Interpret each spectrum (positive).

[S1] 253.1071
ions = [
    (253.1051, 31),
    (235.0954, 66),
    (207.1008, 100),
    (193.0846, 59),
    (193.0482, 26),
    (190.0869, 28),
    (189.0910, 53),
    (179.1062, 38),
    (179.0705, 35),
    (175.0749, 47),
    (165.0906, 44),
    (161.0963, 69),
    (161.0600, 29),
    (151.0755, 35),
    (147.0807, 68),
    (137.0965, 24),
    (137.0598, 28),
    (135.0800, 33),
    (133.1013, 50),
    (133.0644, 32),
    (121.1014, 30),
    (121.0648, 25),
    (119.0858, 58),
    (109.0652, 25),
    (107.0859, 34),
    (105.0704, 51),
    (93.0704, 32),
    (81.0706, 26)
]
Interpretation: The ion is C13H17O5+. Confidence 1.00. Eluted at 3.6 min.
Peak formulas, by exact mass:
- 81.0706 C6H9+
- 93.0704 C7H9+
- 105.0704 C8H9+
- 107.0859 C8H11+
- 109.0652 C7H9O+
- 119.0858 C9H11+
- 121.0648 C8H9O+
- 121.1014 C9H13+
- 133.0644 C9H9O+
- 133.1013 C10H13+
- 135.0800 C9H11O+
- 137.0598 C8H9O2+
- 137.0965 C9H13O+
- 147.0807 C10H11O+
- 151.0755 C9H11O2+
- 161.0600 C10H9O2+
- 161.0963 C11H13O+
- 165.0906 C10H13O2+
- 175.0749 C11H11O2+
- 179.0705 C10H11O3+
- 179.1062 C11H15O2+
- 189.0910 C12H13O2+
- 253.1051 C13H17O5+ precursor

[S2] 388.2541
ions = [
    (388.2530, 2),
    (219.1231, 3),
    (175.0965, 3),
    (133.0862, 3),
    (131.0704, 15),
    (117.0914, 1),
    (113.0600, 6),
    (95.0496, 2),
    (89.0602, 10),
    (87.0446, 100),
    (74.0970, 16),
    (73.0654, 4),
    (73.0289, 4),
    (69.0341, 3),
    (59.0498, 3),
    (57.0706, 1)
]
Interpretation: Tentatively Octaethylene glycol, OCCOCCOCCOCCOCCOCCOCCOCCO (C16H34O9, [M+NH4]+). Confidence 0.65. Eluted at 3.5 min.
Peak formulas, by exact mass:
- 87.0446 C4H7O2+
- 89.0602 C4H9O2+
- 113.0600 C6H9O2+
- 131.0704 C6H11O3+
- 388.2530 C16H38NO9+ precursor
Candidates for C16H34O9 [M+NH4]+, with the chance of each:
- Octaethylene glycol, OCCOCCOCCOCCOCCOCCOCCOCCO: 65%
- not listed: 35%

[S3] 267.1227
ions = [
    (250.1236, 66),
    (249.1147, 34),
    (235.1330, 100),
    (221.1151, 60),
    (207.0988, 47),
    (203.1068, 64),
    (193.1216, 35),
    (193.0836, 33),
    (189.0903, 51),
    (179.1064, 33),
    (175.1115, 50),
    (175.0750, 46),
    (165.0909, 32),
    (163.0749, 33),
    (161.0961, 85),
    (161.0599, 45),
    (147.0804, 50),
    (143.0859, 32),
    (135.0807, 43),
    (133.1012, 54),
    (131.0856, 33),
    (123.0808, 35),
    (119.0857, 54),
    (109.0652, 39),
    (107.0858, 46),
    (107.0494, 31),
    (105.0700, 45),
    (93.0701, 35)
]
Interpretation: Ion C14H19O5+, likely [M+H]+ of C14H18O5; structure open. Confidence 0.82. Eluted at 3.5 min.
Peak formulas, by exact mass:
- 93.0701 C7H9+
- 105.0700 C8H9+
- 107.0494 C7H7O+
- 107.0858 C8H11+
- 109.0652 C7H9O+
- 119.0857 C9H11+
- 123.0808 C8H11O+
- 131.0856 C10H11+
- 133.1012 C10H13+
- 135.0807 C9H11O+
- 143.0859 C11H11+
- 147.0804 C10H11O+
- 161.0599 C10H9O2+
- 161.0961 C11H13O+
- 163.0749 C10H11O2+
- 165.0909 C10H13O2+
- 175.0750 C11H11O2+
- 175.1115 C12H15O+
- 179.1064 C11H15O2+
- 203.1068 C13H15O2+

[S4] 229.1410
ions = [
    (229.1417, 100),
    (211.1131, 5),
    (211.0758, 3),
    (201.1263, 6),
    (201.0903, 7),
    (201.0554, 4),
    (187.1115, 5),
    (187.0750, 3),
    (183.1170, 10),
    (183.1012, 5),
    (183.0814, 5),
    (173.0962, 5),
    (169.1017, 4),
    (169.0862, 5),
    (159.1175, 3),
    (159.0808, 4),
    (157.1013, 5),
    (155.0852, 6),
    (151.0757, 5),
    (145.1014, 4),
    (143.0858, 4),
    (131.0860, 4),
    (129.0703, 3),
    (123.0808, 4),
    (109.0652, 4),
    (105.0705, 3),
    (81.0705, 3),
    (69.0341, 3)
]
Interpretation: The ion is C10H22NaO4+. Another ion of the same compound would help confirm this. Eluted at 3.7 min.

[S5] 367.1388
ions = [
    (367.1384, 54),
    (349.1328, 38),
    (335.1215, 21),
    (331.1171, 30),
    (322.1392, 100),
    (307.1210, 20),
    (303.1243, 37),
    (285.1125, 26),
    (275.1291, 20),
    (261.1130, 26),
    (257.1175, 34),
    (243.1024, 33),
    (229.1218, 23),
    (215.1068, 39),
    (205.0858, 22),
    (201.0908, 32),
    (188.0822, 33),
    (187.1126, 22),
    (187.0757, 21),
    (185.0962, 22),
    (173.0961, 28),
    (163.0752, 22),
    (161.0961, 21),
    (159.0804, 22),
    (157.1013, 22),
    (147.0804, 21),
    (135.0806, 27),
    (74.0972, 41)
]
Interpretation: Ion C18H23O8+, likely [M+H]+ of C18H22O8; structure open. Confidence 0.94. Eluted at 3.6 min.
Peak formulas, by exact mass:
- 135.0806 C9H11O+
- 147.0804 C10H11O+
- 157.1013 C12H13+
- 159.0804 C11H11O+
- 161.0961 C11H13O+
- 163.0752 C10H11O2+
- 173.0961 C12H13O+
- 185.0962 C13H13O+
- 187.0757 C12H11O2+
- 187.1126 C13H15O+
- 201.0908 C13H13O2+
- 205.0858 C12H13O3+
- 215.1068 C14H15O2+
- 243.1024 C15H15O3+
- 257.1175 C16H17O3+
- 261.1130 C15H17O4+
- 275.1291 C16H19O4+
- 285.1125 C17H17O4+
- 303.1243 C17H19O5+
- 367.1384 C18H23O8+ precursor

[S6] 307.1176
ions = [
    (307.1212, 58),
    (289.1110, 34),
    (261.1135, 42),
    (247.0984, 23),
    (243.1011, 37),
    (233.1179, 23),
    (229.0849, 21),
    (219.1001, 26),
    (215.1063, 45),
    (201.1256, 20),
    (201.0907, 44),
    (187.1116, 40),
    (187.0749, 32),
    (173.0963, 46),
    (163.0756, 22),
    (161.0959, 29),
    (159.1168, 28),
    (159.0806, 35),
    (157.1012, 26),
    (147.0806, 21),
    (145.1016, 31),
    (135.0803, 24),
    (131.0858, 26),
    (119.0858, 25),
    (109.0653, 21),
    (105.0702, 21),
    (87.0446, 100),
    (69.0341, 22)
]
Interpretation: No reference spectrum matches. Formula: undetermined. Precursor loses CH2O2 to 261.1135, CH2O2 + H2O to 243.1011, C2H2O3 to 233.1179, C6H8O6 to 131.0858. By mass alone: 159.1168 C12H15+, 159.0806 C11H11O+, 157.1012 C12H13+, 145.1016 C11H13+, 135.0803 C9H11O+, 131.0858 C10H11+, 119.0858 C9H11+, 109.0653 C7H9O+, 105.0702 C8H9+, 87.0446 C4H7O2+, 69.0341 C4H5O+. Eluted at 3.5 min.

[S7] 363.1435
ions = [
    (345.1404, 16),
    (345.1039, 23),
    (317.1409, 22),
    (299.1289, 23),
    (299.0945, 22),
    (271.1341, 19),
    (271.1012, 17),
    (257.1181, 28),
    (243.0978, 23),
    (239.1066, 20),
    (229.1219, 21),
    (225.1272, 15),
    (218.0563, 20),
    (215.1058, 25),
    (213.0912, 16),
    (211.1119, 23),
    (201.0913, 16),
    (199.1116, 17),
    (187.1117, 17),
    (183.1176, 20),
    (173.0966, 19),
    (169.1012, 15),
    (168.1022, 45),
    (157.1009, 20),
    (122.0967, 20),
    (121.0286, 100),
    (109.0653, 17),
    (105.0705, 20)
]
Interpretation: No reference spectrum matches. Formula: undetermined. Precursor loses CH2O2 + H2O to 299.1289, C6H10O5 to 201.0913, C6H8O6 to 187.1117. By mass alone: 169.1012 C13H13+, 122.0967 C8H12N+, 109.0653 C7H9O+, 105.0705 C8H9+. Eluted at 3.7 min.

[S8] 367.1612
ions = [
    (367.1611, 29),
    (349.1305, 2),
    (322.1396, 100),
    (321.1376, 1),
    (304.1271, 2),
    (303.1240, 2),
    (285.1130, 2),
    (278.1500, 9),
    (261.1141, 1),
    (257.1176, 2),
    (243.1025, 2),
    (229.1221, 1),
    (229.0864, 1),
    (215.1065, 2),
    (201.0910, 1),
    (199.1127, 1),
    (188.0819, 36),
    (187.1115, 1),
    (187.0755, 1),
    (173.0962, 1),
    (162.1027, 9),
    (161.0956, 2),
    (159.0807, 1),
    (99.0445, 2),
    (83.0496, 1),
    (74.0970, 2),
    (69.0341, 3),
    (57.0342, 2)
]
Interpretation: Best ion formula, uncertain: C16H23N4O6+. Confidence 0.76. Eluted at 3.5 min.
Peak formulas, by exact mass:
- 162.1027 C9H12N3+
- 188.0819 C10H10N3O+
- 278.1500 C14H20N3O3+
- 322.1396 C15H20N3O5+
- 367.1611 C16H23N4O6+ precursor

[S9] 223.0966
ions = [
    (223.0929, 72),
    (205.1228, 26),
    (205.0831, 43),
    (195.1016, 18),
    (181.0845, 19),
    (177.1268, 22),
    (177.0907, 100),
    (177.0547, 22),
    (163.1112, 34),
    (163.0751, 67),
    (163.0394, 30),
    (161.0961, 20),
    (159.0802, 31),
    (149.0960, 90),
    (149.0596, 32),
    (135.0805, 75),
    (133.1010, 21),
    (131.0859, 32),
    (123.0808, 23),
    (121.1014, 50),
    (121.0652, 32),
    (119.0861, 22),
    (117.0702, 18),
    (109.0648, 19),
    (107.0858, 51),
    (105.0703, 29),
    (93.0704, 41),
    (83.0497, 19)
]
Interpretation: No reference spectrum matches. Formula: undetermined. Precursor loses CH2O2 to 177.0907, C2H4O2 to 163.0751, CH2O2 + H2O to 159.0802, C2H2O3 to 149.0960. By mass alone: 161.0961 C11H13O+, 149.0960 C10H13O+, 135.0805 C9H11O+, 131.0859 C10H11+, 123.0808 C8H11O+, 121.1014 C9H13+, 121.0652 C8H9O+, 119.0861 C9H11+, 117.0702 C9H9+, 109.0648 C7H9O+, 107.0858 C8H11+, 105.0703 C8H9+, 93.0704 C7H9+, 83.0497 C5H7O+. Eluted at 3.5 min.

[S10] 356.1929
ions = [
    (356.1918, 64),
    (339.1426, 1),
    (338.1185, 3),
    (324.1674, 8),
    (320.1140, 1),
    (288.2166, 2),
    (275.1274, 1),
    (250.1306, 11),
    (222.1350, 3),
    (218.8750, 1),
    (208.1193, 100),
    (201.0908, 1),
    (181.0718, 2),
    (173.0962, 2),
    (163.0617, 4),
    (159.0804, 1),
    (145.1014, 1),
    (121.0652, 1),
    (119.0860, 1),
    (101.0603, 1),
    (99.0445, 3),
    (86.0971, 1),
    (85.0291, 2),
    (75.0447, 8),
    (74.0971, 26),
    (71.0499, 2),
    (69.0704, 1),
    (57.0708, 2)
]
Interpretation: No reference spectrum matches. Formula: undetermined. By mass alone: 75.0447 C3H7O2+, 74.0971 C4H12N+. Eluted at 3.4 min.

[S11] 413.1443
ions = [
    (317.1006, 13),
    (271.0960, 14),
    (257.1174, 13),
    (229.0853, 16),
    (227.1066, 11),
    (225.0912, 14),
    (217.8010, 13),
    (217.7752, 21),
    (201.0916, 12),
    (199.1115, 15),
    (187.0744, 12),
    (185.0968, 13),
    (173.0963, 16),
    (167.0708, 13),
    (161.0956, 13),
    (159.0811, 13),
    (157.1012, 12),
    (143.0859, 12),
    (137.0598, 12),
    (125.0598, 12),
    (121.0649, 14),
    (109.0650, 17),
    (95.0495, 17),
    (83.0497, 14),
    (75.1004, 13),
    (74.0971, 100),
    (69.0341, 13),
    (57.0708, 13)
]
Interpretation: Best ion formula, uncertain: C19H25O10+. Confidence 0.58. Eluted at 3.6 min.
Peak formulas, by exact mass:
- 57.0708 C4H9+
- 69.0341 C4H5O+
- 83.0497 C5H7O+
- 95.0495 C6H7O+
- 109.0650 C7H9O+
- 121.0649 C8H9O+
- 125.0598 C7H9O2+
- 137.0598 C8H9O2+
- 143.0859 C11H11+
- 157.1012 C12H13+
- 159.0811 C11H11O+
- 161.0956 C11H13O+
- 167.0708 C9H11O3+
- 173.0963 C12H13O+
- 185.0968 C13H13O+
- 199.1115 C14H15O+
- 201.0916 C13H13O2+
- 225.0912 C15H13O2+
- 227.1066 C15H15O2+
- 257.1174 C16H17O3+

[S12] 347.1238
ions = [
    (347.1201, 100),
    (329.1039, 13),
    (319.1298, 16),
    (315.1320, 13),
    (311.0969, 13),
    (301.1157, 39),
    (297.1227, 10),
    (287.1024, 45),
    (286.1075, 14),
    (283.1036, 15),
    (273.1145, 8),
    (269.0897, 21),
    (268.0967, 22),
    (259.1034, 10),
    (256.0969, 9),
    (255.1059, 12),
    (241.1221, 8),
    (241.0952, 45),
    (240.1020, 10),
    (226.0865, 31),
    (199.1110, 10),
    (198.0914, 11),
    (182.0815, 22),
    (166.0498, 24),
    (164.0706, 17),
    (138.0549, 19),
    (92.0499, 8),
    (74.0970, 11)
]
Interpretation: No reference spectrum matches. Formula: undetermined. Precursor loses CO to 319.1298, C2H4O2 to 287.1024. By mass alone: 166.0498 C8H8NO3+, 138.0549 C7H8NO2+, 92.0499 C6H6N+, 74.0970 C4H12N+. Eluted at 3.4 min.

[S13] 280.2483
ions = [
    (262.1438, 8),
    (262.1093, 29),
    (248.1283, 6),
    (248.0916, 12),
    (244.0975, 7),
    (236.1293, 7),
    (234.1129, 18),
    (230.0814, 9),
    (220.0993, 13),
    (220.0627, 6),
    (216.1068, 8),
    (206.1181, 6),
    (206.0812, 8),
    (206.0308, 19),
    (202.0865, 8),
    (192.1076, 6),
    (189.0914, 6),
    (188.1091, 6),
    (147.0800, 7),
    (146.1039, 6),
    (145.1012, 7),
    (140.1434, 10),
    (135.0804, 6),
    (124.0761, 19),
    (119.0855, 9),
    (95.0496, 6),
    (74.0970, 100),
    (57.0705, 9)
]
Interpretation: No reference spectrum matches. Formula: undetermined. By mass alone: 74.0970 C4H12N+. Eluted at 3.7 min.

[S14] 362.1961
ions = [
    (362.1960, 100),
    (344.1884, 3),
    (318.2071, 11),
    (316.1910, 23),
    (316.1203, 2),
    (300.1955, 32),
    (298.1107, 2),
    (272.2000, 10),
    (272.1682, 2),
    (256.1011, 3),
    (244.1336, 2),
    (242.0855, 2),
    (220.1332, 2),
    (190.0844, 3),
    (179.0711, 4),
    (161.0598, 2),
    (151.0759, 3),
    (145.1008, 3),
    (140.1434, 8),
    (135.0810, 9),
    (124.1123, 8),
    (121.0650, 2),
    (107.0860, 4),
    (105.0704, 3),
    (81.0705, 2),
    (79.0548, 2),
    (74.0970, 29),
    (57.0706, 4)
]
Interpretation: Ion C20H28NO5+, likely [M+H]+ of C20H27NO5; structure open. Confidence 0.76. Eluted at 3.6 min.
Peak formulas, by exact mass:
- 57.0706 C4H9+
- 74.0970 C4H12N+
- 79.0548 C6H7+
- 81.0705 C6H9+
- 105.0704 C8H9+
- 107.0860 C8H11+
- 121.0650 C8H9O+
- 124.1123 C8H14N+
- 135.0810 C9H11O+
- 140.1434 C9H18N+
- 145.1008 C11H13+
- 151.0759 C9H11O2+
- 161.0598 C10H9O2+
- 179.0711 C10H11O3+
- 220.1332 C13H18NO2+
- 244.1336 C15H18NO2+
- 300.1955 C19H26NO2+
- 316.1910 C19H26NO3+
- 318.2071 C19H28NO3+
- 362.1960 C20H28NO5+ precursor

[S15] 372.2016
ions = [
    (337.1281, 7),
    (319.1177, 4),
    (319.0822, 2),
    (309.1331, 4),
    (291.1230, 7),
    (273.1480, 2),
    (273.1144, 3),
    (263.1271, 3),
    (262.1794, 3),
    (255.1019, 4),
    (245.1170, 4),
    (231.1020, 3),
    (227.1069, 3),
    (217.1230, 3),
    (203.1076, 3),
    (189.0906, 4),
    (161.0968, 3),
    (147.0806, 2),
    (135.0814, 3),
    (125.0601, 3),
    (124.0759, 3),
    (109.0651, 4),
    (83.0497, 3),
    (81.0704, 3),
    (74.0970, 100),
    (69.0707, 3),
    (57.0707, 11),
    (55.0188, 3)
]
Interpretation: Ion C18H30NO7+, likely [M+H]+ of C18H29NO7; structure open. A better scan would help confirm this. Confidence 0.79. Eluted at 3.7 min.
Peak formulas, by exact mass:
- 57.0707 C4H9+
- 74.0970 C4H12N+
- 109.0651 C7H9O+
- 245.1170 C15H17O3+
- 291.1230 C16H19O5+
- 309.1331 C16H21O6+

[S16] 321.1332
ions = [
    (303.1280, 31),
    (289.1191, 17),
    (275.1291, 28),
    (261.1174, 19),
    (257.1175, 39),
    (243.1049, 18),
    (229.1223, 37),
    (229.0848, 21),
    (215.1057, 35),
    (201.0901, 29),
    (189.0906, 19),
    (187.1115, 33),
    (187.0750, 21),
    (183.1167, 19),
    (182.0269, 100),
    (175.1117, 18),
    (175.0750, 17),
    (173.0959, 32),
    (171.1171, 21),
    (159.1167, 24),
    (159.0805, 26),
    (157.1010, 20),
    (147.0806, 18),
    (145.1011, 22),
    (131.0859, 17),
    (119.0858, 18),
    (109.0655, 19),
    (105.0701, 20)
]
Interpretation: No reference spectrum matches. Formula: undetermined. Precursor loses CH2O2 to 275.1291, CH2O2 + H2O to 257.1175, C6H10O5 to 159.0805, C6H8O6 to 145.1011. By mass alone: 171.1171 C13H15+, 159.0805 C11H11O+, 145.1011 C11H13+, 131.0859 C10H11+, 119.0858 C9H11+, 109.0655 C7H9O+, 105.0701 C8H9+. Eluted at 3.6 min.

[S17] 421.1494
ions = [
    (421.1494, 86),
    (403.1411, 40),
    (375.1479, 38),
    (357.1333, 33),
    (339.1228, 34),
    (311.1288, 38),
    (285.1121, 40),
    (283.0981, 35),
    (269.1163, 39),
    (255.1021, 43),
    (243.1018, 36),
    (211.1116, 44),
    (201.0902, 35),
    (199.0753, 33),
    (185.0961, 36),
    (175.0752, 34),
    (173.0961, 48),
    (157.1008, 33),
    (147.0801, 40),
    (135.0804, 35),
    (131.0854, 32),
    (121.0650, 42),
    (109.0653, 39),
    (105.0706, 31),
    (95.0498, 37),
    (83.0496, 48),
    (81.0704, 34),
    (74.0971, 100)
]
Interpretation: Best ion formula, uncertain: C21H25O9+. Confidence 0.87. Eluted at 3.6 min.
Peak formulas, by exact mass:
- 81.0704 C6H9+
- 83.0496 C5H7O+
- 95.0498 C6H7O+
- 105.0706 C8H9+
- 109.0653 C7H9O+
- 121.0650 C8H9O+
- 131.0854 C10H11+
- 135.0804 C9H11O+
- 147.0801 C10H11O+
- 157.1008 C12H13+
- 173.0961 C12H13O+
- 175.0752 C11H11O2+
- 185.0961 C13H13O+
- 199.0753 C13H11O2+
- 211.1116 C15H15O+
- 243.1018 C15H15O3+
- 255.1021 C16H15O3+
- 283.0981 C17H15O4+
- 285.1121 C17H17O4+
- 311.1288 C19H19O4+
- 339.1228 C20H19O5+
- 357.1333 C20H21O6+
- 421.1494 C21H25O9+ precursor

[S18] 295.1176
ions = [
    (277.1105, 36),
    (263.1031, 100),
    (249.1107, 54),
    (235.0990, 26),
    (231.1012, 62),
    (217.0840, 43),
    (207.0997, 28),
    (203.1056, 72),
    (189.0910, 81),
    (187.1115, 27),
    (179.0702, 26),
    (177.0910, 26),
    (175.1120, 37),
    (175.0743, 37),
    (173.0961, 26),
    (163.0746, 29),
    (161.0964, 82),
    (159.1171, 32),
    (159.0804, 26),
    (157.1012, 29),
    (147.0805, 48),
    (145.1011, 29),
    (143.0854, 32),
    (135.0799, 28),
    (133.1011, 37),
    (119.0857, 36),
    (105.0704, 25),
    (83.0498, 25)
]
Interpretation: Ion C15H19O6+, likely [M+H]+ of C15H18O6; structure open. Confidence 0.97. Eluted at 3.7 min.
Peak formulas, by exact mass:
- 83.0498 C5H7O+
- 105.0704 C8H9+
- 119.0857 C9H11+
- 133.1011 C10H13+
- 135.0799 C9H11O+
- 143.0854 C11H11+
- 145.1011 C11H13+
- 147.0805 C10H11O+
- 157.1012 C12H13+
- 159.0804 C11H11O+
- 159.1171 C12H15+
- 161.0964 C11H13O+
- 173.0961 C12H13O+
- 175.1120 C12H15O+
- 177.0910 C11H13O2+
- 179.0702 C10H11O3+
- 187.1115 C13H15O+
- 189.0910 C12H13O2+
- 231.1012 C14H15O3+

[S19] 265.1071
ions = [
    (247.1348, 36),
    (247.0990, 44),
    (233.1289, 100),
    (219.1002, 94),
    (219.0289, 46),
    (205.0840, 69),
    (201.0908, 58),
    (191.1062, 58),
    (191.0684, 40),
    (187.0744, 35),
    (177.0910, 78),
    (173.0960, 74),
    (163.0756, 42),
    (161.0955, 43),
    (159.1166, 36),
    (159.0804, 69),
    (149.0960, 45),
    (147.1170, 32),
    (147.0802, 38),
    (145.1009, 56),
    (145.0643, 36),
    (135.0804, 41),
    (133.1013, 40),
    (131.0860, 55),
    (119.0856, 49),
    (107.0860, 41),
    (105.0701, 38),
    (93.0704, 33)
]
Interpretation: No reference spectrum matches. Formula: undetermined. Precursor loses CH2O2 + H2O to 201.0908, C2H2O3 to 191.1062. By mass alone: 173.0960 C12H13O+, 159.0804 C11H11O+, 149.0960 C10H13O+, 147.1170 C11H15+, 135.0804 C9H11O+, 133.1013 C10H13+, 131.0860 C10H11+, 119.0856 C9H11+, 107.0860 C8H11+, 105.0701 C8H9+, 93.0704 C7H9+. Eluted at 3.6 min.

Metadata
Source given for the study: environmental samples
MS platform: Q Exactive HF
Preparation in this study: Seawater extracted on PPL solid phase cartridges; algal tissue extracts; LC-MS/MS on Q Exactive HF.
Extract: PPL solid phase extraction
Water position: Benthos
Material: seawater dissolved organic matter
Setting: kelp forest site 1
Data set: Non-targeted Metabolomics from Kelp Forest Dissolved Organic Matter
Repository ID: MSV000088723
